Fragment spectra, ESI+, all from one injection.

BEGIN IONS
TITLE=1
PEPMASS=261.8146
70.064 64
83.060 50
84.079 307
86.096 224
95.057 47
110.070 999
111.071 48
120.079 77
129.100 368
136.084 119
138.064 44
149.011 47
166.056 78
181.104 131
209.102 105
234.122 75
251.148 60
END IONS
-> No formula scored well. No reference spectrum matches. Retention time: 78 s.

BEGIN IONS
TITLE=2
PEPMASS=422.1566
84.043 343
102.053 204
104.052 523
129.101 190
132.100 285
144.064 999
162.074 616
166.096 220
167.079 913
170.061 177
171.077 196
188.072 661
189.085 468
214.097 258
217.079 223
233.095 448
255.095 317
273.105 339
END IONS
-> No formula scored well. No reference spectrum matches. Retention time: 79 s.

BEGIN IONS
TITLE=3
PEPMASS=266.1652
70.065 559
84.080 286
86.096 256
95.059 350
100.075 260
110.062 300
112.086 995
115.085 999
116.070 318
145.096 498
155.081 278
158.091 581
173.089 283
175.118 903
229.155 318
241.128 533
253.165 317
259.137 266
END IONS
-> Small ions: 86.096 C5H12N+, 84.080 C5H10N+, 70.065 C4H8N+. Possible markers: 86.096 (leucine or isoleucine immonium), 84.080 (lysine or pipecolate immonium), 70.065 (proline immonium). No formula scored well. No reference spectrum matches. Retention time: 47 s.

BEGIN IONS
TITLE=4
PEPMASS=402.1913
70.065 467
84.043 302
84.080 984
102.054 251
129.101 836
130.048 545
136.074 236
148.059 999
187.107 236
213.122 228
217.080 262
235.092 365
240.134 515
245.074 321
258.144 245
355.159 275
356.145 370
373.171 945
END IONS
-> Small ions: 102.054 C4H8NO2+, 84.080 C5H10N+, 70.065 C4H8N+. Possible markers: 84.080 (lysine or pipecolate immonium), 70.065 (proline immonium). No formula scored well. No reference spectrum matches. Retention time: 45 s.

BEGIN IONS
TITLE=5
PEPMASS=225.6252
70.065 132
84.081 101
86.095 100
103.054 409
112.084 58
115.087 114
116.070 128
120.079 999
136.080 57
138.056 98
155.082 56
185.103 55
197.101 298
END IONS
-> No formula scored well. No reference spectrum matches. Retention time: 63 s.

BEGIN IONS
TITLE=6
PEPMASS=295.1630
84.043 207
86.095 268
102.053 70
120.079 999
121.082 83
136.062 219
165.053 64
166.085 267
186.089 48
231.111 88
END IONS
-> Candidate ion formulas, none certain: C10H23N4O6+ (score 0.09, explains 74%). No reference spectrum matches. Retention time: 65 s.

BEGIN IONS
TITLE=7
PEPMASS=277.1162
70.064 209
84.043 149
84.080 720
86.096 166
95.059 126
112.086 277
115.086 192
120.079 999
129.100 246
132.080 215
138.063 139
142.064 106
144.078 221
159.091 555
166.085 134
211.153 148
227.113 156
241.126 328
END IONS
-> Small ions: 115.086 C5H11N2O+, 86.096 C5H12N+, 84.080 C5H10N+, 70.064 C4H8N+. Possible markers: 86.096 (leucine or isoleucine immonium), 84.080 (lysine or pipecolate immonium), 70.064 (proline immonium). No formula scored well. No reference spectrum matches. Retention time: 66 s.

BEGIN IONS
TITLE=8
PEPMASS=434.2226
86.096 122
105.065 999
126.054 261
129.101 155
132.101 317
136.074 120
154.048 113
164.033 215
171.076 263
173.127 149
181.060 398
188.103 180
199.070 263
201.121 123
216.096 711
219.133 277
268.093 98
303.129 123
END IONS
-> Small ions: 86.096 C5H12N+. No formula scored well. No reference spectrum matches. Retention time: 51 s.

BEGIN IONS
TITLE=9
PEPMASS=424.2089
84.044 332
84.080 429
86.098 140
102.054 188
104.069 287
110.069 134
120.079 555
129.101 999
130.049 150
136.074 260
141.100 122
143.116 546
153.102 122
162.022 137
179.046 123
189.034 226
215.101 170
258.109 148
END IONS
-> Small ions: 102.054 C4H8NO2+, 84.080 C5H10N+, 84.044 C4H6NO+. Possible markers: 84.080 (lysine or pipecolate immonium), 84.044 (glutamate or glutamine fragment). No formula scored well. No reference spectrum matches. Retention time: 53 s.

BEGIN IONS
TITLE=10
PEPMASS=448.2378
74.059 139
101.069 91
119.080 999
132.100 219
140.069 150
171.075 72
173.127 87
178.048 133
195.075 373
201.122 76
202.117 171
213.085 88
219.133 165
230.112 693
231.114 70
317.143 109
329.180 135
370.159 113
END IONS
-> Small ions: 74.059 C3H8NO+. No formula scored well. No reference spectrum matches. Retention time: 59 s.

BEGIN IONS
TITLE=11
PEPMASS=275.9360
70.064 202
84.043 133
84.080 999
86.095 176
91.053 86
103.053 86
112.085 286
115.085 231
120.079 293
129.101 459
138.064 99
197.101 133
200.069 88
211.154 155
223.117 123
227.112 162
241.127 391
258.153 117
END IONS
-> Small ions: 70.064 C4H8N+. Possible markers: 70.064 (proline immonium). No formula scored well. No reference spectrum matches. Retention time: 52 s.

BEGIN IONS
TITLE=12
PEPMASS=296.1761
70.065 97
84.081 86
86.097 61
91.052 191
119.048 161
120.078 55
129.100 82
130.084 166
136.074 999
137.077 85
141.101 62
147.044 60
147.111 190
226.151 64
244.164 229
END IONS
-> Small ions: 86.097 C5H12N+, 84.081 C5H10N+, 70.065 C4H8N+. No formula scored well. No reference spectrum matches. Retention time: 71 s.

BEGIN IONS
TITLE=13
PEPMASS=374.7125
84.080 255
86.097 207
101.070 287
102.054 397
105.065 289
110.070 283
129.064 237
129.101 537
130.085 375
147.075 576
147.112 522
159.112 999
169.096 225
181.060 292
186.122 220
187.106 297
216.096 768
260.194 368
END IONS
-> Small ions: 147.112 C6H15N2O2+, 102.054 C4H8NO2+, 86.097 C5H12N+. Possible markers: 86.097 (leucine or isoleucine immonium). No formula scored well. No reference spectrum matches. Retention time: 49 s.

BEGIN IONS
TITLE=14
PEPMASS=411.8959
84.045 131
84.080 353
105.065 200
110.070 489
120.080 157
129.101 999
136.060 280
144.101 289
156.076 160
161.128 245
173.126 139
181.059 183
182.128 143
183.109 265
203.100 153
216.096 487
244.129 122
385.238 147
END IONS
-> Small ions: 84.045 C4H6NO+. No formula scored well. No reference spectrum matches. Retention time: 65 s.

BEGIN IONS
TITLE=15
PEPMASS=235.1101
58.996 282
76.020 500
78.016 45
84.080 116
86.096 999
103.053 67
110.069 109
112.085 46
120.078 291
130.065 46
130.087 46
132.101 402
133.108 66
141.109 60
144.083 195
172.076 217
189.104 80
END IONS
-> Tentative composition C12H15N2O3+. Retention time: 48 s.

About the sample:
Species: Mus musculus
Mass spectrometer: impact
Method: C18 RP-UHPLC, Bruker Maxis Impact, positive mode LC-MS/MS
Tags: GNPS, Metabolomics, mus musculus
